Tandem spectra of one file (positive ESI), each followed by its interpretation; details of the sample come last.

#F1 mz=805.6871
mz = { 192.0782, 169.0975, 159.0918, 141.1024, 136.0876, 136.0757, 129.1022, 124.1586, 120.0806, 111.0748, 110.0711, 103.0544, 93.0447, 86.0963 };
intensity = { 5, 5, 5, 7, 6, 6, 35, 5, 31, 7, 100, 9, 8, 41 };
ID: Fragments with one fitting formula: 159.0918 C10H11N2+, 141.1024 C7H13N2O+, 136.0757 C8H10NO+, 129.1022 C6H13N2O+, 120.0806 C8H10N+, 110.0711 C5H8N3+, 103.0544 C8H7+, 93.0447 C5H5N2+, 86.0963 C5H12N+. No confident formula. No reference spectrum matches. The spectrum may be mixed. It comes off at 1003 s. CE 50.

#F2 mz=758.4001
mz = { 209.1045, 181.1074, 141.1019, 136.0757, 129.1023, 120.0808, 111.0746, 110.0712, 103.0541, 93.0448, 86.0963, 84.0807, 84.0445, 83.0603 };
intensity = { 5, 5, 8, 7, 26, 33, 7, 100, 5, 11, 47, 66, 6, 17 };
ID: Fragments with one fitting formula: 141.1019 C7H13N2O+, 136.0757 C8H10NO+, 129.1023 C6H13N2O+, 120.0808 C8H10N+, 110.0712 C5H8N3+, 103.0541 C8H7+, 93.0448 C5H5N2+, 86.0963 C5H12N+, 84.0807 C5H10N+, 84.0445 C4H6NO+, 83.0603 C4H7N2+. Formula candidates: C43H56N3O9+ (88% of fragment height). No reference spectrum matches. The spectrum may be mixed. It comes off at 1003 s. CE 50.

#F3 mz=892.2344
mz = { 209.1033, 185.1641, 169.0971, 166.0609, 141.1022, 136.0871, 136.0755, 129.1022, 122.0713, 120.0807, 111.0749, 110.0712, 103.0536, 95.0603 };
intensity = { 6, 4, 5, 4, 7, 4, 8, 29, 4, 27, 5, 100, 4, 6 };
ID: Fragments with one fitting formula: 169.0971 C8H13N2O2+, 141.1022 C7H13N2O+, 136.0755 C8H10NO+, 129.1022 C6H13N2O+, 120.0807 C8H10N+, 110.0712 C5H8N3+, 95.0603 C5H7N2+. No confident formula. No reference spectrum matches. The spectrum may be mixed. It comes off at 1002 s. CE 50.

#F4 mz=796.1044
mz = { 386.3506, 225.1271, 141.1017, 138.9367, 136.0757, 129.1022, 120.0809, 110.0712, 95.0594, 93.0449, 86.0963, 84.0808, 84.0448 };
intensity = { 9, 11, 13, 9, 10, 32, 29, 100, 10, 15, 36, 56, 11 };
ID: Fragments with one fitting formula: 141.1017 C7H13N2O+, 136.0757 C8H10NO+, 129.1022 C6H13N2O+, 120.0809 C8H10N+, 110.0712 C5H8N3+, 93.0449 C5H5N2+, 86.0963 C5H12N+, 84.0808 C5H10N+. No confident formula. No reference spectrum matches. The spectrum may be mixed. It comes off at 1002 s. CE 50.

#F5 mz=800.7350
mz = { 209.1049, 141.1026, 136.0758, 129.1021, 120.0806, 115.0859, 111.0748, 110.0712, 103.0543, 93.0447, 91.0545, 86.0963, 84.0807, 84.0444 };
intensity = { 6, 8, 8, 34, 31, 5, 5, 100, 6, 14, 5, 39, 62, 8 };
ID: Fragments with one fitting formula: 136.0758 C8H10NO+, 129.1021 C6H13N2O+, 120.0806 C8H10N+, 110.0712 C5H8N3+, 103.0543 C8H7+, 93.0447 C5H5N2+, 91.0545 C7H7+, 86.0963 C5H12N+, 84.0807 C5H10N+, 84.0444 C4H6NO+. No confident formula. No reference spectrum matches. The spectrum may be mixed. It comes off at 1002 s. CE 50.

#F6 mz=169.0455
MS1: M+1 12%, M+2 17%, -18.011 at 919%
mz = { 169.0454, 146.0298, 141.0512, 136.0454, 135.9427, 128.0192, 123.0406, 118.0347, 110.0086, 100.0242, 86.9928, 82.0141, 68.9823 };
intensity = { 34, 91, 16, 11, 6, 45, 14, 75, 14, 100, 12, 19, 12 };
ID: Likely magnesium adduct ion: MgC5H9N2O3+. It comes off at 1003 s. CE 50.

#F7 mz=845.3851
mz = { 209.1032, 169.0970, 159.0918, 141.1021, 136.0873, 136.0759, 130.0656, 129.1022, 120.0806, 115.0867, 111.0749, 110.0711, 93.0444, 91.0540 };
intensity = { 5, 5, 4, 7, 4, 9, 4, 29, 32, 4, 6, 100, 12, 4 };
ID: Fragments with one fitting formula: 141.1021 C7H13N2O+, 136.0759 C8H10NO+, 129.1022 C6H13N2O+, 120.0806 C8H10N+, 110.0711 C5H8N3+, 93.0444 C5H5N2+. No confident formula. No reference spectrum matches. The spectrum may be mixed. It comes off at 1001 s. CE 50.

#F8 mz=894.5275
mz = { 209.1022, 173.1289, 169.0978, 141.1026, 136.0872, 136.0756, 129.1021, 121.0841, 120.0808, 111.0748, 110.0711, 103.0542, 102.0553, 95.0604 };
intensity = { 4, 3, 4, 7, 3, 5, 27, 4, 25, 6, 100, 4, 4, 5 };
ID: Fragments with one fitting formula: 129.1021 C6H13N2O+, 120.0808 C8H10N+, 110.0711 C5H8N3+. No confident formula. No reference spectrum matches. The spectrum may be mixed. It comes off at 1002 s. CE 50.

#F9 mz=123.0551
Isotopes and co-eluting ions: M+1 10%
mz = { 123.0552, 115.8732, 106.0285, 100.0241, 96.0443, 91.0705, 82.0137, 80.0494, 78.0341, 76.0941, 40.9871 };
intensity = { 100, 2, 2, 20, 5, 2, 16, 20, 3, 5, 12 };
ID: The ion is C6H7N2O+. It comes off at 1002 s. CE 50.

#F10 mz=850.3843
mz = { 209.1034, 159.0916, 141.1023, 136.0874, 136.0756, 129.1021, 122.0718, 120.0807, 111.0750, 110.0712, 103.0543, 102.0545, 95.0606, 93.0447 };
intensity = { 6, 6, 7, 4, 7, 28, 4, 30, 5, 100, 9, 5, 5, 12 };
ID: Fragments with one fitting formula: 159.0916 C10H11N2+, 141.1023 C7H13N2O+, 136.0756 C8H10NO+, 129.1021 C6H13N2O+, 120.0807 C8H10N+, 110.0712 C5H8N3+, 103.0543 C8H7+, 95.0606 C5H7N2+, 93.0447 C5H5N2+. No confident formula. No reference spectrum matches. The spectrum may be mixed. It comes off at 1002 s. CE 50.

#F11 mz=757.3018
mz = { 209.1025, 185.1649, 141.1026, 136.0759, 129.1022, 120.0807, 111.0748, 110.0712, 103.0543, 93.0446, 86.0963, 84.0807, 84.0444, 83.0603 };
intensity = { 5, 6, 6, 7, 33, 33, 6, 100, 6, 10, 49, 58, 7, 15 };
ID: Fragments with one fitting formula: 136.0759 C8H10NO+, 129.1022 C6H13N2O+, 120.0807 C8H10N+, 110.0712 C5H8N3+, 103.0543 C8H7+, 93.0446 C5H5N2+, 86.0963 C5H12N+, 84.0807 C5H10N+, 84.0444 C4H6NO+, 83.0603 C4H7N2+. No confident formula. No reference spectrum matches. The spectrum may be mixed. It comes off at 1002 s. CE 50.

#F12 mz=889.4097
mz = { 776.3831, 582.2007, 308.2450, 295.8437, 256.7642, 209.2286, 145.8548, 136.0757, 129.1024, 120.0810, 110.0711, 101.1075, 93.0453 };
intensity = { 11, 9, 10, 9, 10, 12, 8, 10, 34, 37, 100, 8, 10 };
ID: Fragments with one fitting formula: 136.0757 C8H10NO+, 129.1024 C6H13N2O+, 120.0810 C8H10N+, 110.0711 C5H8N3+, 101.1075 C5H13N2+. No confident formula. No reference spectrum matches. The spectrum may be mixed. It comes off at 1002 s. CE 50.

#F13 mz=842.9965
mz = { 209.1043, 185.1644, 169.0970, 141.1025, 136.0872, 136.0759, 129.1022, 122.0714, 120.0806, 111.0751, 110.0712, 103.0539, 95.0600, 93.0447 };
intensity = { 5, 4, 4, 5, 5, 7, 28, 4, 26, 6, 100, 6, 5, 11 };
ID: Fragments with one fitting formula: 136.0759 C8H10NO+, 129.1022 C6H13N2O+, 120.0806 C8H10N+, 110.0712 C5H8N3+, 103.0539 C8H7+, 93.0447 C5H5N2+. No confident formula. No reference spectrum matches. The spectrum may be mixed. It comes off at 1003 s. CE 50.

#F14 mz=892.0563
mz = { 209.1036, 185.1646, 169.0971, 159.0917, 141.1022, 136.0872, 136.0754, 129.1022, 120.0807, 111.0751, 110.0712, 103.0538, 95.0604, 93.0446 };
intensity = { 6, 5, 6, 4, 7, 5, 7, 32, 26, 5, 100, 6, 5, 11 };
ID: Fragments with one fitting formula: 169.0971 C8H13N2O2+, 141.1022 C7H13N2O+, 136.0754 C8H10NO+, 129.1022 C6H13N2O+, 120.0807 C8H10N+, 110.0712 C5H8N3+, 103.0538 C8H7+, 93.0446 C5H5N2+. No confident formula. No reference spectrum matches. The spectrum may be mixed. It comes off at 1002 s. CE 50.

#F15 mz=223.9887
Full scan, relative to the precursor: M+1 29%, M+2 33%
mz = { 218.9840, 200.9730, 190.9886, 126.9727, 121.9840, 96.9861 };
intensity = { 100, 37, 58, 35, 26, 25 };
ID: Likely inorganic or metal-containing ion. It comes off at 1002 s. CE 50.

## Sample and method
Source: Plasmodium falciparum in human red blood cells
MS platform: Thermo Orbitrap Exploris 240
This injection: health: infected; time: 8 h; strain: PfD7-GFP; material: red blood cells; treatment: vehicle (DMSO); chromatography: HILIC; Atlantis Premier BEH Z-HILIC (100 x 2.1mm, 1.7um)
Data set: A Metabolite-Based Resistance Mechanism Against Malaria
